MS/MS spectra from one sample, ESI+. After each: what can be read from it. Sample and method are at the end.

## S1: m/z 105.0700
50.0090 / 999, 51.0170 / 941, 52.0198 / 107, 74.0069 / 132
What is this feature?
Composition C8H9+; not identified further. Much of the strong signal is not assigned to this ion. Eluted at 86 s.

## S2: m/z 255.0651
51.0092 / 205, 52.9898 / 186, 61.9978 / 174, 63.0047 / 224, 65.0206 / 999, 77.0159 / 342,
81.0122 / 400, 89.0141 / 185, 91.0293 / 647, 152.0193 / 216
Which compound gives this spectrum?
Ion formula probably C15H11O4+. A better scan would help confirm this. Much of the strong signal is not assigned to this ion. Eluted at 88 s.

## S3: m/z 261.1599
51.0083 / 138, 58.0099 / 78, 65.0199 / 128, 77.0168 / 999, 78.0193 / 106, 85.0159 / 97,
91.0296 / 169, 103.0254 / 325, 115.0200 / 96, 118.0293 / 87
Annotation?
Ion formula probably C15H21N2O2+. A better scan would help confirm this. Much of the strong signal is not assigned to this ion. Eluted at 88 s.

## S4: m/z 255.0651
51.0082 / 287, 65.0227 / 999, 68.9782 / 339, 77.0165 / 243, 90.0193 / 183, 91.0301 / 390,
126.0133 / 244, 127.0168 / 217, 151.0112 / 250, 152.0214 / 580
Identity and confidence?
Ion formula probably C15H11O4+. A better scan would help confirm this. Much of the strong signal is not assigned to this ion. Eluted at 88 s.

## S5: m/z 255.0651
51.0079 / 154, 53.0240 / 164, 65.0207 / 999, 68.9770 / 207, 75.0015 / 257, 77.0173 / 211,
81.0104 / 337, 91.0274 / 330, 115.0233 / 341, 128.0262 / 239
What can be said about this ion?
Ion formula probably C15H11O4+. A better scan would help confirm this. Much of the strong signal is not assigned to this ion. Eluted at 89 s.

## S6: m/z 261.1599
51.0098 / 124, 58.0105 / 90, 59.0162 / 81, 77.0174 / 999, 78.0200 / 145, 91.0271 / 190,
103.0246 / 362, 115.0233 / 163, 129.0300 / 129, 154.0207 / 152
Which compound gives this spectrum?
Ion formula probably C15H21N2O2+. A better scan would help confirm this. Much of the strong signal is not assigned to this ion. Eluted at 89 s.

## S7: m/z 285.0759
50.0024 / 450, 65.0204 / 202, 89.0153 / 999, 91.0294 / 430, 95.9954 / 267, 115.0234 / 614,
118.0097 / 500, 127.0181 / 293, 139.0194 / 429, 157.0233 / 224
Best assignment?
Composition C16H13O5+; not identified further. A better scan would help confirm this. Much of the strong signal is not assigned to this ion. Eluted at 89 s.

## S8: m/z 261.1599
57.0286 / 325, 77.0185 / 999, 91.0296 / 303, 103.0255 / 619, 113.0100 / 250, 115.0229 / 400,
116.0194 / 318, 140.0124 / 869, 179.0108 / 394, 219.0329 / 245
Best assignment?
Ion formula probably C15H21N2O2+. A better scan would help confirm this. Much of the strong signal is not assigned to this ion. Eluted at 89 s.

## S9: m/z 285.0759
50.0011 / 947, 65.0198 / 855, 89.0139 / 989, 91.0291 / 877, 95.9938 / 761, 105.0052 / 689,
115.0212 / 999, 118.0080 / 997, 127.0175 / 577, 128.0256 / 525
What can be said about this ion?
Ion formula probably C16H13O5+. A better scan would help confirm this. Much of the strong signal is not assigned to this ion. Eluted at 90 s.

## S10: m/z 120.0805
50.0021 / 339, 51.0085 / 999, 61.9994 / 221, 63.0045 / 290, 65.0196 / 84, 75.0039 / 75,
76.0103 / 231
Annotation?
Ion formula probably C8H10N+. A better scan would help confirm this. Much of the strong signal is not assigned to this ion. Eluted at 90 s.

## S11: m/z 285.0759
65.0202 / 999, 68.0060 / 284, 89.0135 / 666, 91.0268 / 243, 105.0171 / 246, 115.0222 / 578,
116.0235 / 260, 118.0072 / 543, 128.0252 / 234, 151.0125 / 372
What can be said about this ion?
Composition C16H13O5+; not identified further. A better scan would help confirm this. Much of the strong signal is not assigned to this ion. Eluted at 90 s.

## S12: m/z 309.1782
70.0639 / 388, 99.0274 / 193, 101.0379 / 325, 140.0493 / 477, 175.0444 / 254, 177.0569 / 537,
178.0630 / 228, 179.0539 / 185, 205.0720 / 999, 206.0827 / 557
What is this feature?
By mass alone: 70.0639 C4H8N+. No confident formula. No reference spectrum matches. Eluted at 92 s.

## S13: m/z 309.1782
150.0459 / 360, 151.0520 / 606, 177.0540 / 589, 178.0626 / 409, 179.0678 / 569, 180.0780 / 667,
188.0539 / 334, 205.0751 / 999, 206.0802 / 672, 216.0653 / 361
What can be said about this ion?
No confident formula. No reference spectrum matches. Eluted at 92 s.

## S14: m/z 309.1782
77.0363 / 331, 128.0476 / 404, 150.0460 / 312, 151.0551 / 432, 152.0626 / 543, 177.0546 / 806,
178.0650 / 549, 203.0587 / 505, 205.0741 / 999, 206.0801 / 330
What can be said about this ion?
Candidate ion formulas, none certain: C16H25N2O4+ (73% of fragment height). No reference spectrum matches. Eluted at 93 s.

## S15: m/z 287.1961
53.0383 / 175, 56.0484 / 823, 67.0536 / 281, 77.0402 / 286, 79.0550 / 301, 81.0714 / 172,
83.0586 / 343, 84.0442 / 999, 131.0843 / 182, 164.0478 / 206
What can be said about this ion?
By mass alone: 84.0442 C4H6NO+, 79.0550 C6H7+, 56.0484 C3H6N+. Candidate ion formulas, none certain: C14H27N2O4+ (66% of fragment height). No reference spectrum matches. Eluted at 93 s.

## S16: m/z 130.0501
50.0153 / 106, 51.0233 / 999 "C4H3+ (loss of CH5NO3)", 56.0480 / 262 "C3H6N+ (loss of C2H2O3)", 61.0057 / 208, 77.0355 / 115
What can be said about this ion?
C5H8NO3+; most likely C5H7NO3 as [M+H]+. No structure assigned. Eluted at 93 s.

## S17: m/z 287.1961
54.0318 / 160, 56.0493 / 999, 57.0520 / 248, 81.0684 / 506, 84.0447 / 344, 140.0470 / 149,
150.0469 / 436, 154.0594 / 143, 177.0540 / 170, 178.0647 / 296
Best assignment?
By mass alone: 84.0447 C4H6NO+, 56.0493 C3H6N+. No confident formula. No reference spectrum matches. Eluted at 93 s.

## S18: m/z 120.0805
50.0143 / 570, 51.0225 / 999 "C4H3+ (loss of C4H7N)", 51.0525 / 41, 52.0254 / 111, 52.9444 / 44, 55.9363 / 43,
64.9245 / 63, 65.0393 / 120 "C5H5+ (loss of C3H5N)"
What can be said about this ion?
Composition C8H10N+; not identified further. A better scan would help confirm this. Eluted at 94 s.

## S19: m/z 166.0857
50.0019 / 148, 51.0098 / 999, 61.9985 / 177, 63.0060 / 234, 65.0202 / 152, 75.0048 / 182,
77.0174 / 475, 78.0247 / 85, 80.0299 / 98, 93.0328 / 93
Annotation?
C9H12NO2+; most likely C9H11NO2 as [M+H]+. No structure assigned. Much of the strong signal is not assigned to this ion. Eluted at 95 s.

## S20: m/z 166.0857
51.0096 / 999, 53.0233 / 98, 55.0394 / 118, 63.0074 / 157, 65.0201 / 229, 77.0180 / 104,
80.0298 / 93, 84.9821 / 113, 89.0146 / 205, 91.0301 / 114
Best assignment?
C9H12NO2+; most likely C9H11NO2 as [M+H]+. No structure assigned. Much of the strong signal is not assigned to this ion. Eluted at 95 s.

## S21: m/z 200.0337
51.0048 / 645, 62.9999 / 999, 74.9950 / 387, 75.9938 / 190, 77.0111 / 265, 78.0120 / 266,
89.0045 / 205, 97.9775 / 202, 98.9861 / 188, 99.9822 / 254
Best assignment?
Ion formula probably C11H6NO3+. A better scan would help confirm this. Much of the strong signal is not assigned to this ion. Eluted at 96 s.

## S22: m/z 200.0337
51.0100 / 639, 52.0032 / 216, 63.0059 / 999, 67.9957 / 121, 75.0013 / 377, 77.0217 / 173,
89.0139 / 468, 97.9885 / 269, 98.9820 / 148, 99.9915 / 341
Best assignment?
Ion formula probably C11H6NO3+. A better scan would help confirm this. Much of the strong signal is not assigned to this ion. Eluted at 96 s.

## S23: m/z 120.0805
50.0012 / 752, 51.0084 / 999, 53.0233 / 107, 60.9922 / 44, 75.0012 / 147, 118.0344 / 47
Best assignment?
Composition C8H10N+; not identified further. A better scan would help confirm this. Much of the strong signal is not assigned to this ion. Eluted at 97 s.

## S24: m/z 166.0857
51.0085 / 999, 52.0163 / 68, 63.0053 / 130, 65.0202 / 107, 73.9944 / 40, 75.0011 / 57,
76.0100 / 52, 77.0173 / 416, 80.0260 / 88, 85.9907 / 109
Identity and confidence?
C9H12NO2+; most likely C9H11NO2 as [M+H]+. No structure assigned. Eluted at 97 s.
Chance of each structure for C9H11NO2 [M+H]+: 4-(Dimethylamino)benzoic acid, CN(C)c1ccc(C(=O)O)cc1 (0.17); Phenylalanine, NC(Cc1ccccc1)C(=O)O (0.11); Methyl 2-(methylamino)benzoate, CNc1ccccc1C(=O)OC (0.03); none of these (0.69)

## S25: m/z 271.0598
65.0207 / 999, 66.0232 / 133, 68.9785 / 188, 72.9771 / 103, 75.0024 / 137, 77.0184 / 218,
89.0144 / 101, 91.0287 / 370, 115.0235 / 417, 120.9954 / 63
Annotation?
Composition C15H11O5+; not identified further. A better scan would help confirm this. Much of the strong signal is not assigned to this ion. Eluted at 98 s.

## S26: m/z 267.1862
65.0385 / 287 "C5H5+", 68.9965 / 243, 77.0385 / 551 "C6H5+", 128.0530 / 322, 139.0528 / 536 "C11H7+", 140.0497 / 999 "C10H6N+",
154.0626 / 534, 166.0683 / 243, 167.0726 / 467, 181.0761 / 460 "C12H9N2+ (loss of C6H14)"
Identity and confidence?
Ion formula probably C18H23N2+. Eluted at 100 s.

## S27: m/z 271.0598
52.0298 / 228, 63.0223 / 223 "C5H3+", 65.0382 / 999 "C5H5+", 66.0431 / 333, 68.9949 / 232, 72.9986 / 681,
77.0373 / 322 "C6H5+", 89.0378 / 548 "C7H5+", 91.0522 / 635, 115.0516 / 366
Identity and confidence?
Ion formula probably C15H11O5+. Eluted at 100 s.

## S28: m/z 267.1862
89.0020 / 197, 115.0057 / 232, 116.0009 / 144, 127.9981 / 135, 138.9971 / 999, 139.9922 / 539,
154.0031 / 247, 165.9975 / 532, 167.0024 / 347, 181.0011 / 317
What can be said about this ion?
Ion formula probably C18H23N2+. A better scan would help confirm this. Much of the strong signal is not assigned to this ion. Eluted at 100 s.

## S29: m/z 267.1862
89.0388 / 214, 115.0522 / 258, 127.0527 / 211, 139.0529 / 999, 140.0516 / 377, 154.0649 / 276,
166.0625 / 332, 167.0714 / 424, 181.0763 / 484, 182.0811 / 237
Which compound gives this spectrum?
Likely calcium adduct ion: CaC14H29NO+. Eluted at 101 s.

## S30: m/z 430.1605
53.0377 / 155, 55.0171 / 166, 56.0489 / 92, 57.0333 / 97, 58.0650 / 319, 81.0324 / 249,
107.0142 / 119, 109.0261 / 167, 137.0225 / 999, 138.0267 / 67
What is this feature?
By mass alone: 58.0650 C3H8N+, 57.0333 C3H5O+, 56.0489 C3H6N+, 55.0171 C3H3O+. Candidate ion formulas, none certain: C21H24N3O7+ (83% of fragment height). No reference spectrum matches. Eluted at 101 s.

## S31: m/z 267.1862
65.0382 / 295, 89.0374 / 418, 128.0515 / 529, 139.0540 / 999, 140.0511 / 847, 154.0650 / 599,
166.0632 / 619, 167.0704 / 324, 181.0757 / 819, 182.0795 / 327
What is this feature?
Likely calcium adduct ion: CaC14H29NO+. Eluted at 102 s.

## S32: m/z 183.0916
51.0226 / 994 "C4H3+", 63.0227 / 999 "C5H3+", 65.0385 / 396 "C5H5+", 75.0219 / 396, 77.0389 / 298 "C6H5+", 89.0365 / 282,
102.0446 / 347, 113.0375 / 333 "C9H5+ (loss of C3H6N2)", 127.0506 / 398, 139.0513 / 578
What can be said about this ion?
C12H11N2+; most likely C12H10N2 as [M+H]+. No structure assigned. A better scan would help confirm this. Eluted at 102 s.
Chance of each structure for C12H10N2 [M+H]+: 5,10-dihydrophenazine, c1ccc2c(c1)Nc1ccccc1N2 (0.07); 9H-carbazol-3-amine, Nc1ccc2[nH]c3ccccc3c2c1 (0.05); none of these (0.88)

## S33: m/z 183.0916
50.0145 / 267, 51.0223 / 313 "C4H3+", 63.0221 / 594 "C5H3+", 74.0148 / 267, 77.0377 / 677 "C6H5+", 89.0387 / 999 "C7H5+ (loss of C5H6N2)",
102.0441 / 319, 113.0383 / 670 "C9H5+ (loss of C3H6N2)", 127.0537 / 444 "C10H7+ (loss of C2H4N2)", 140.0471 / 337
Identity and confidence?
C12H11N2+; most likely C12H10N2 as [M+H]+. No structure assigned. A better scan would help confirm this. Eluted at 102 s.
Chance of each structure for C12H10N2 [M+H]+: 5,10-dihydrophenazine, c1ccc2c(c1)Nc1ccccc1N2 (0.07); 9H-carbazol-3-amine, Nc1ccc2[nH]c3ccccc3c2c1 (0.05); none of these (0.88)

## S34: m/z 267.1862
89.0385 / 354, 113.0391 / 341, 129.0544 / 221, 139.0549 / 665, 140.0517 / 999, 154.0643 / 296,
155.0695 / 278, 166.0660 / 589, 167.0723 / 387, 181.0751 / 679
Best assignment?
Likely calcium adduct ion: CaC14H29NO+. Eluted at 103 s.

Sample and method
Sample origin: Antarctic bacteria
Mass spectrometer: Agilent QTOF
Medium: IMA
Dataset: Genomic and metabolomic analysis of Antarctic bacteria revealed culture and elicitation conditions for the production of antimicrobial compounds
Tags: Metabolome, Antarctic, Bacteria
